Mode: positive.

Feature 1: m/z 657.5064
657.5057 (100, C39H70NaO6+ precursor), 375.2503 (21, C21H36NaO4+), 377.2659 (16, C21H38NaO4+), 401.2657 (12, C23H38NaO4+), 125.0209 (7, C4H6NaO3+), 113.0594 (2, C6H9O2+), 597.4841 (1, C37H66NaO4+)
Call: Likely formula C39H70O6 ([M+Na]+, ion C39H70NaO6+). (p = 0.73). Elutes at 16.5 min.

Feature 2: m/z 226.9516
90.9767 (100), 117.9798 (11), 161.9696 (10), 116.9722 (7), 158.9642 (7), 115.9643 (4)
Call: Reads as inorganic or metal-containing ion. (p = 0.80). Elutes at 16.5 min.

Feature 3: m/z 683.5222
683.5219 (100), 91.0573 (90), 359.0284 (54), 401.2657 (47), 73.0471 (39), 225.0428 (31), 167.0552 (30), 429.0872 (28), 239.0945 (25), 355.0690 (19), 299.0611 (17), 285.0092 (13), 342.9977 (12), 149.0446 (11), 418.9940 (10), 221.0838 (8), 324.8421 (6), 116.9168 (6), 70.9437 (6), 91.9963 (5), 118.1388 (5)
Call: Reads as siloxane background ion. (p = 0.95). Elutes at 16.7 min.

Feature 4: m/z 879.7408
879.7390 (100, C55H100NaO6+ precursor), 95.0855 (16, C7H11+), 81.0701 (14, C6H9+), 71.0856 (8, C5H11+), 97.1017 (8, C7H13+), 623.4999 (7, C39H68NaO4+), 783.2571 (7), 741.3099 (6), 190.9459 (6), 83.0857 (6, C6H11+), 79.0545 (6, C6H7+), 93.0697 (6, C7H9+), 146.1793 (5), 187.1619 (5)
Call: Tentative composition C55H100NaO6+. This spectrum alone may not be enough to confirm it. (p = 0.79). Elutes at 16.8 min.

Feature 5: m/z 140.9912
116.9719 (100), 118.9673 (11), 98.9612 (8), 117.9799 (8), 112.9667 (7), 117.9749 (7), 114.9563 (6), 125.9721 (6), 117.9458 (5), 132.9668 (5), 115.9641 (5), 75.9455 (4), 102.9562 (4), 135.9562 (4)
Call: Reads as inorganic or metal-containing ion. (p = 0.80). Elutes at 16.9 min.

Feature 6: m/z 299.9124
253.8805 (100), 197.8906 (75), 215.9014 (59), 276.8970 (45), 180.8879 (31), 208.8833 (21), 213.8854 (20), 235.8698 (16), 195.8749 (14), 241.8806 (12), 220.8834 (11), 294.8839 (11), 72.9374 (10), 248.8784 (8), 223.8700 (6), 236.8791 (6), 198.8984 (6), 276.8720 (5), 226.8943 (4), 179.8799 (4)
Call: Reads as inorganic or metal-containing ion. (p = 0.80). Elutes at 16.9 min.

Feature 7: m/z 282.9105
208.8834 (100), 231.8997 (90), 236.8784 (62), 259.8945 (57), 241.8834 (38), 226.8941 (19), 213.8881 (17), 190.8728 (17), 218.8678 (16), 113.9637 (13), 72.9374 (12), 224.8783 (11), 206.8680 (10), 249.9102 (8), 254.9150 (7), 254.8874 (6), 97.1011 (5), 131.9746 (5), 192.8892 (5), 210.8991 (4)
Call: Reads as inorganic or metal-containing ion. (p = 0.80). Elutes at 17.0 min.

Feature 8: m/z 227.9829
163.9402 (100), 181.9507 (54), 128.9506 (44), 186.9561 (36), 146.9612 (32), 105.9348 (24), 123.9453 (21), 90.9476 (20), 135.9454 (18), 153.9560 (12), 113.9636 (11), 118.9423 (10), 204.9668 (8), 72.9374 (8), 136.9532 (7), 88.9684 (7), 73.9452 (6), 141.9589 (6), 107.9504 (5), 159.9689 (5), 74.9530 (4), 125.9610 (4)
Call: Reads as inorganic or metal-containing ion. (p = 0.80). Elutes at 17.0 min.

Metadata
Organisms in the study include: Homo sapiens, Solanum lycopersicum
Instrument: Q Exactive
Preparation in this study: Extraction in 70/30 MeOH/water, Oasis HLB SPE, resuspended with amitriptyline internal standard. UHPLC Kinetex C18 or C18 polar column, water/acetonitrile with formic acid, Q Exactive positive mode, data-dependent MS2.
Study design: Benchmark dataset of mixtures of four extracts (human serum reference material, two human fecal samples, tomato seedling) combined at defined ratios. Runs were acquired on a Q Exactive under three chromatographic conditions to test ordination methods on gradients of sample proportions.
Material: mixture of extracts
Group: mixture percent fecal 1_fecal 2_tomato_serum: 20_20_40_20
Method: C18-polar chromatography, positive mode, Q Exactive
Extract: 70/30 methanol/water, SPE
Data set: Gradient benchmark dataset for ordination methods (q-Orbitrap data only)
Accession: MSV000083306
